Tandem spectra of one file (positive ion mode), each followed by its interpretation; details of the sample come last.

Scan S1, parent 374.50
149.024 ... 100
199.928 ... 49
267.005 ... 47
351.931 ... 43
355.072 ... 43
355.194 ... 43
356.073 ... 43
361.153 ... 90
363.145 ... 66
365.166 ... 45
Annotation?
Reads as siloxane background ion. A better scan would help confirm this. Observed at 481 s.

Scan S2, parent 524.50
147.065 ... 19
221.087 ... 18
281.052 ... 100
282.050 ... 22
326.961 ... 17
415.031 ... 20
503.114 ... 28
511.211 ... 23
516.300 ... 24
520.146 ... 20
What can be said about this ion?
Reads as siloxane background ion. A better scan would help confirm this. Observed at 481 s.

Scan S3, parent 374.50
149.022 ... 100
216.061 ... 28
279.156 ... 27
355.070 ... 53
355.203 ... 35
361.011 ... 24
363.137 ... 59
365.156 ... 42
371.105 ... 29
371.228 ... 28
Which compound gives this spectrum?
Reads as siloxane background ion. A better scan would help confirm this. Observed at 482 s.

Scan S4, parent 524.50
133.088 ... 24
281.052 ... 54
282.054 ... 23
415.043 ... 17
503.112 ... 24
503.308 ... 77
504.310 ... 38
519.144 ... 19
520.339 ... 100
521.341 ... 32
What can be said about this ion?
Reads as siloxane background ion. A better scan would help confirm this. Observed at 483 s.

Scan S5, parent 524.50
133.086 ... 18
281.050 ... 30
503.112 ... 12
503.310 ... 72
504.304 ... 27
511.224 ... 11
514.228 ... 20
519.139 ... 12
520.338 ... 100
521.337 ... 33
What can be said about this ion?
Reads as siloxane background ion. A better scan would help confirm this. Observed at 483 s.

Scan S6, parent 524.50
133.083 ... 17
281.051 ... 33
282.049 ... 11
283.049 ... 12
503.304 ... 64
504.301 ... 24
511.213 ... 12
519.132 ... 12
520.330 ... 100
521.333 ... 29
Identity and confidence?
Reads as siloxane background ion. A better scan would help confirm this. Observed at 484 s.

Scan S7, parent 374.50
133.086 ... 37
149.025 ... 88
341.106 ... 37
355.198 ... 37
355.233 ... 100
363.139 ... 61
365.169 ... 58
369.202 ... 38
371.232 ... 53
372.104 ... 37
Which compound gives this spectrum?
Reads as siloxane background ion. A better scan would help confirm this. Observed at 485 s.

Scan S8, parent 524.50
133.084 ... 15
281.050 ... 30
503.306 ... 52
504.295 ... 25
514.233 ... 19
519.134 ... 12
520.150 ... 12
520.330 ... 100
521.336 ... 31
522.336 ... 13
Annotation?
Reads as siloxane background ion. A better scan would help confirm this. Observed at 485 s.

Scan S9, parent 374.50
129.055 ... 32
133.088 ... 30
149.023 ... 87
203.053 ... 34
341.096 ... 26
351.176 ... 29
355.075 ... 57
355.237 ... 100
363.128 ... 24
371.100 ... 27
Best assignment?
Reads as siloxane background ion. A better scan would help confirm this. Observed at 485 s.

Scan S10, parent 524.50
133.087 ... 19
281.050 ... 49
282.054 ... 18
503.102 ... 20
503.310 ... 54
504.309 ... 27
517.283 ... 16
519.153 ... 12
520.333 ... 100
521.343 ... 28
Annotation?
Reads as siloxane background ion. A better scan would help confirm this. Observed at 485 s.

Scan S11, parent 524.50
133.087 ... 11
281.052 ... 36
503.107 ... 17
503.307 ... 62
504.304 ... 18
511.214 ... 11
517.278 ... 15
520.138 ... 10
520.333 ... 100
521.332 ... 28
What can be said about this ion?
Reads as siloxane background ion. A better scan would help confirm this. Observed at 486 s.

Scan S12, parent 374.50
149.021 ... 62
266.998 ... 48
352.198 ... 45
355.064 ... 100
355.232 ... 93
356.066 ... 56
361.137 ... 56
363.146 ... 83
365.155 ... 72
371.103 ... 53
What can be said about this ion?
Reads as siloxane background ion. A better scan would help confirm this. Observed at 487 s.

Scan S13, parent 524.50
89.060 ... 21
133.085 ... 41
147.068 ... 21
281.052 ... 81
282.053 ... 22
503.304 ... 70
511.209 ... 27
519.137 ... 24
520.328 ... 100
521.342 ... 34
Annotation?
Reads as siloxane background ion. A better scan would help confirm this. Observed at 487 s.

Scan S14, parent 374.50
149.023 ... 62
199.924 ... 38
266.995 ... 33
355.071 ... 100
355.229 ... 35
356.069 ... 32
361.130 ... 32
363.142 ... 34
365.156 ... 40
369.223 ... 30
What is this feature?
Reads as siloxane background ion. A better scan would help confirm this. Observed at 487 s.

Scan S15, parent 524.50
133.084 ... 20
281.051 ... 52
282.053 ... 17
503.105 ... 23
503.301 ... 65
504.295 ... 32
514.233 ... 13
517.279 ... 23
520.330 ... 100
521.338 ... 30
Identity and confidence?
Reads as siloxane background ion. A better scan would help confirm this. Observed at 487 s.

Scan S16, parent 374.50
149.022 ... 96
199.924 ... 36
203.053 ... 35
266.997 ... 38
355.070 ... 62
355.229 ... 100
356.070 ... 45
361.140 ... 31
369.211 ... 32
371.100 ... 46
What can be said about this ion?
Reads as siloxane background ion. A better scan would help confirm this. Observed at 488 s.

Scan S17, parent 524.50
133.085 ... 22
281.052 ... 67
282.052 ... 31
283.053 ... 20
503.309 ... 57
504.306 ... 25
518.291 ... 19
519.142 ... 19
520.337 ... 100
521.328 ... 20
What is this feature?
Reads as siloxane background ion. A better scan would help confirm this. Observed at 488 s.

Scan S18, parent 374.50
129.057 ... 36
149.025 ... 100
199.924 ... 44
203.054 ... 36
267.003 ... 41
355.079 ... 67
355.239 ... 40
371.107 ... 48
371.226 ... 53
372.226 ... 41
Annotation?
Reads as siloxane background ion. A better scan would help confirm this. Observed at 489 s.

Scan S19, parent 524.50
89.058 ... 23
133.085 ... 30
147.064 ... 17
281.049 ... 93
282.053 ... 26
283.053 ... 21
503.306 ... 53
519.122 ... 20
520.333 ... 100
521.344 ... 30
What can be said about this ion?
Reads as siloxane background ion. A better scan would help confirm this. Observed at 489 s.

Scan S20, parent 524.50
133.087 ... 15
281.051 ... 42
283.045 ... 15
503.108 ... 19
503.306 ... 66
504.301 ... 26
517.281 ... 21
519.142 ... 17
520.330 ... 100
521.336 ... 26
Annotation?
Reads as siloxane background ion. A better scan would help confirm this. Observed at 490 s.

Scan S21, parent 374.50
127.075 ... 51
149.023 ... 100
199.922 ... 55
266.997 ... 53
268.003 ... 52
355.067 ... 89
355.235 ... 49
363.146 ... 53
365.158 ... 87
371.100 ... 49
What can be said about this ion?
Reads as siloxane background ion. A better scan would help confirm this. Observed at 490 s.

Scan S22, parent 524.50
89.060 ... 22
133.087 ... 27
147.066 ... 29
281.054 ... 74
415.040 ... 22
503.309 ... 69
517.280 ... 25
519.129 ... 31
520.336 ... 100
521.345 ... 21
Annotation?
Reads as siloxane background ion. A better scan would help confirm this. Observed at 490 s.

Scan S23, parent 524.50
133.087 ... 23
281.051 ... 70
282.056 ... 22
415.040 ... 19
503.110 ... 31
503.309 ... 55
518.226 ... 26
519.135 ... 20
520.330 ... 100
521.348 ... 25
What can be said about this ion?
Reads as siloxane background ion. A better scan would help confirm this. Observed at 491 s.

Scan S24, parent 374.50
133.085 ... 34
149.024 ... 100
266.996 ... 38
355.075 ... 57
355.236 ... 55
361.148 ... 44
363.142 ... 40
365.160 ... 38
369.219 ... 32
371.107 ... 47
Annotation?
Reads as siloxane background ion. A better scan would help confirm this. Observed at 492 s.

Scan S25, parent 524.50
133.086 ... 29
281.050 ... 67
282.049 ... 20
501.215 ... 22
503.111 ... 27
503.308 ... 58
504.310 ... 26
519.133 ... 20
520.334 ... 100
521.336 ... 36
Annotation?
Reads as siloxane background ion. A better scan would help confirm this. Observed at 492 s.

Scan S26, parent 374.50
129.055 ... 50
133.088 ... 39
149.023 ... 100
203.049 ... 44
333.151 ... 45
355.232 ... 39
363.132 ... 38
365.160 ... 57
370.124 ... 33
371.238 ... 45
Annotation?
Reads as siloxane background ion. A better scan would help confirm this. Observed at 492 s.

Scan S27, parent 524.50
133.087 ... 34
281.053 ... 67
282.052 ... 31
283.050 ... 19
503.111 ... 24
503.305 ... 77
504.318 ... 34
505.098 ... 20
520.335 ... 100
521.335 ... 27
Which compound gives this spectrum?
Reads as siloxane background ion. A better scan would help confirm this. Observed at 492 s.

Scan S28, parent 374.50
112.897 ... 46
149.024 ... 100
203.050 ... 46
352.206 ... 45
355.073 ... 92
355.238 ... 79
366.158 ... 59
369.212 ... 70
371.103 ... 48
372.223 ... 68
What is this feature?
Reads as siloxane background ion. A better scan would help confirm this. Observed at 493 s.

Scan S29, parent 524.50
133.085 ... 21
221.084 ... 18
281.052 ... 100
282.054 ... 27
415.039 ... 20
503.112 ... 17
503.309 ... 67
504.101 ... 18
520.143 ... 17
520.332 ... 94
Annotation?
Reads as siloxane background ion. A better scan would help confirm this. Observed at 493 s.

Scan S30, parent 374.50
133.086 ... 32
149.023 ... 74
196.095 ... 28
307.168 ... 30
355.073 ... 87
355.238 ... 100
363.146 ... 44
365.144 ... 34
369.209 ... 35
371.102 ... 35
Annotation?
Reads as siloxane background ion. A better scan would help confirm this. Observed at 494 s.

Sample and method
Species: Homo sapiens
MS platform: TripleTOF 5600+
This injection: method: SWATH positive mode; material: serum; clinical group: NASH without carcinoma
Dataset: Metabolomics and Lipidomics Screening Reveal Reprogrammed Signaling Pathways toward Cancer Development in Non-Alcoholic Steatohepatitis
